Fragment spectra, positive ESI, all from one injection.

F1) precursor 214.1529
197.1271	100 (C10H17N2O2+)
214.1546	88 (C10H20N3O2+ (precursor))
155.0811	48 (C7H11N2O2+)
127.0858	47 (C6H11N2O+)
113.0356	23
85.0396	19 (C3H5N2O+)
127.0377	12
131.0817	8 (C5H11N2O2+)
172.1071	7 (C7H14N3O2+)
197.0897	6
What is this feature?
Ion formula probably C10H20N3O2+. Observed at 1072 s.

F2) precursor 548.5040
475.4135	100 (C31H55O3+)
419.3508	81 (C27H47O3+)
548.5024	73 (C35H66NO3+ (precursor))
149.0590	37 (C9H9O2+)
167.0702	19 (C9H11O3+)
531.4748	15 (C35H63O3+)
531.4056	8
468.3898	7
107.0501	6 (C7H7O+)
163.1118	6 (C11H15O+)
What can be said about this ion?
[M+NH4]+ of C35H62O3; probably Irganox 1076, CCCCCCCCCCCCCCCCCCOC(=O)CCc1cc(C(C)(C)C)c(O)c(C(C)(C)C)c1 or a near isomer. Class: Fatty Acyls. Observed at 599 s.
Structure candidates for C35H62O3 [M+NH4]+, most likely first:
- Irganox 1076, CCCCCCCCCCCCCCCCCCOC(=O)CCc1cc(C(C)(C)C)c(O)c(C(C)(C)C)c1 76%
- octadecyl 3-(2,3-ditert-butyl-4-hydroxyphenyl)propanoate, CCCCCCCCCCCCCCCCCCOC(=O)CCc1ccc(O)c(C(C)(C)C)c1C(C)(C)C 3%
- other 21%

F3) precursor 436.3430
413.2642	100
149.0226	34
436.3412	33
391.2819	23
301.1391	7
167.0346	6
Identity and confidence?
The ion is C26H46NO4+. This scan alone may not settle the call. Some main peaks are unassigned, so the spectrum may be mixed. Observed at 654 s.

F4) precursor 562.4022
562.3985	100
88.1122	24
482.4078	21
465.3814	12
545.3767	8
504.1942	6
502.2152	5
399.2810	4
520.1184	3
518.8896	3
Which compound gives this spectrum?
Mass differences fit NH3 to 545.3767. Small ions: 88.1122 C5H14N+. Tentative formulas, best first: C35H52N3O3+ (score 0.15, explains 43%). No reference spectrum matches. Observed at 784 s.

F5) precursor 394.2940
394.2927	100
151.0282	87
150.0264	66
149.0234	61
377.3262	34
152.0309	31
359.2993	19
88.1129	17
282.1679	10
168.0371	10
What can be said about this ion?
Small ions: 88.1129 C5H14N+. Formula: undetermined. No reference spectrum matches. Observed at 884 s.

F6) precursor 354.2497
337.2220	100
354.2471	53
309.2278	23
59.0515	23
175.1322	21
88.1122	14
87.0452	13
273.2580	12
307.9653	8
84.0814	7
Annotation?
Mass differences fit NH3 to 337.2220, CH3NO to 309.2278. Small ions: 88.1122 C5H14N+, 84.0814 C5H10N+. Tentative formulas, best first: C16H36NO7+ (score 0.16, explains 50%). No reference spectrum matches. Observed at 501 s.

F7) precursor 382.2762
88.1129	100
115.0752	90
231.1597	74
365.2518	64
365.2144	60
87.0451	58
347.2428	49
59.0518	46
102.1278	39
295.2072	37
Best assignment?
Mass differences fit NH3 to 365.2518. Small ions: 102.1278 C6H16N+, 88.1129 C5H14N+. Formula: undetermined. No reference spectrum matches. Observed at 1028 s.

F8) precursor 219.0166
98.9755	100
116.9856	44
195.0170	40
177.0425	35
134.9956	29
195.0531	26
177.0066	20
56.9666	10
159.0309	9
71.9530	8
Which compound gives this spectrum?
Probably not a sample metabolite as such: calcium adduct ion, CaC6H11O6+. Observed at 1095 s.

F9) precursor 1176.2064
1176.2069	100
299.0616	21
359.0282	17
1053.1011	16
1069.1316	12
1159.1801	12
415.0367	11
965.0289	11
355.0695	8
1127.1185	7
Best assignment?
Mass differences fit NH3 to 1159.1801. Formula: undetermined. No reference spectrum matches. Observed at 515 s.

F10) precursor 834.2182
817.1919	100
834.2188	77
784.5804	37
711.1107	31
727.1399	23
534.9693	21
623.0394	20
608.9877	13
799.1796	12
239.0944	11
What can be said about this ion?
Mass differences fit NH3 to 817.1919, H2O + NH3 to 799.1796. Formula: undetermined. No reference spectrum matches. Observed at 453 s.

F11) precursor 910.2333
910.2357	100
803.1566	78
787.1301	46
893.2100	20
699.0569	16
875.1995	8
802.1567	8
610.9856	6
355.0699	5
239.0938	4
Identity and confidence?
Mass differences fit NH3 to 893.2100, H2O + NH3 to 875.1995. Formula: undetermined. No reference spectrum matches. Observed at 479 s.

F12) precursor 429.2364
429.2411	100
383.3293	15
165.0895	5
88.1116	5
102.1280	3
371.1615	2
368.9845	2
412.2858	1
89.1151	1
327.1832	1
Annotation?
Small ions: 102.1280 C6H16N+, 88.1116 C5H14N+. Formula: undetermined. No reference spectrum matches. Observed at 985 s.

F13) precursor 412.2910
412.2890	100 (C19H42NO8+ (precursor))
395.2631	75 (C19H39O8+)
88.1125	11
87.0445	10 (C4H7O2+)
59.0505	10
367.2650	10
175.1325	8 (C9H19O3+)
371.1621	7
233.1753	6 (C12H25O4+)
117.0918	5 (C6H13O2+)
What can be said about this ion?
Ion formula probably C19H42NO8+. Observed at 979 s.
Structure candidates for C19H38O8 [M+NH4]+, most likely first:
- CC(O)COC(C)COC(C)COC(C)COC(C)COC(C)COC=O (in silico) 12%
- other 88%

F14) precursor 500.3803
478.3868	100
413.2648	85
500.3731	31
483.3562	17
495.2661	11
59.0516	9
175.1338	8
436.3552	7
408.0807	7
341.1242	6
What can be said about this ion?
Mass differences fit NH3 to 483.3562. Formula: undetermined. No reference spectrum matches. Observed at 589 s.

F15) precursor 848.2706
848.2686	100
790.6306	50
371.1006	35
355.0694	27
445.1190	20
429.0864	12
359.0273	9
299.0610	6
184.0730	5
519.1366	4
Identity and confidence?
Likely siloxane background ion. Observed at 476 s.

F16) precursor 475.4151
149.0598	100 (C9H9O2+)
419.3526	95 (C27H47O3+)
475.4134	56 (C31H55O3+ (precursor))
167.0708	42 (C9H11O3+)
107.0500	29 (C7H7O+)
163.1115	20 (C11H15O+)
363.1699	11
205.1196	11
121.0645	10 (C8H9O+)
419.2419	9
What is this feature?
Tentatively octadecyl 3-(3-tert-butyl-4-hydroxyphenyl)propanoate, CCCCCCCCCCCCCCCCCCOC(=O)CCc1ccc(O)c(C(C)(C)C)c1 or a related isomer (C31H54O3, [M+H]+). Class: Fatty Acyls. Observed at 496 s.
Structure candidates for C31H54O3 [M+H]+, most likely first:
- octadecyl 3-(3-tert-butyl-4-hydroxyphenyl)propanoate, CCCCCCCCCCCCCCCCCCOC(=O)CCc1ccc(O)c(C(C)(C)C)c1 58%
- tetradecyl 3-(3,5-ditert-butyl-4-hydroxyphenyl)propanoate, CCCCCCCCCCCCCCOC(=O)CCc1cc(C(C)(C)C)c(O)c(C(C)(C)C)c1 6%
- octadecan-2-yl 3-(3-tert-butyl-4-hydroxyphenyl)propanoate, CCCCCCCCCCCCCCCCC(C)OC(=O)CCc1ccc(O)c(C(C)(C)C)c1 4%
- octadecyl 3-(2-tert-butyl-4-hydroxyphenyl)propanoate, CCCCCCCCCCCCCCCCCCOC(=O)CCc1ccc(O)cc1C(C)(C)C 4%
- other 28%

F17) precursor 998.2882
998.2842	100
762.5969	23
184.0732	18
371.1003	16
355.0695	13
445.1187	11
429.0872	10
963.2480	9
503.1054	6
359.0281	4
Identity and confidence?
Likely siloxane background ion. This scan alone may not settle the call. Observed at 437 s.

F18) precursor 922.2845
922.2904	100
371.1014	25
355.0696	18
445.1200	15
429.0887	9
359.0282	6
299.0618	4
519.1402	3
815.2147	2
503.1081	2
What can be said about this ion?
Likely siloxane background ion. Observed at 500 s.

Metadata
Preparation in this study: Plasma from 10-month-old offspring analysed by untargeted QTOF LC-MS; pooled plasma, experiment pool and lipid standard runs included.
This injection: run type: standard; material: lipid standards
Dataset: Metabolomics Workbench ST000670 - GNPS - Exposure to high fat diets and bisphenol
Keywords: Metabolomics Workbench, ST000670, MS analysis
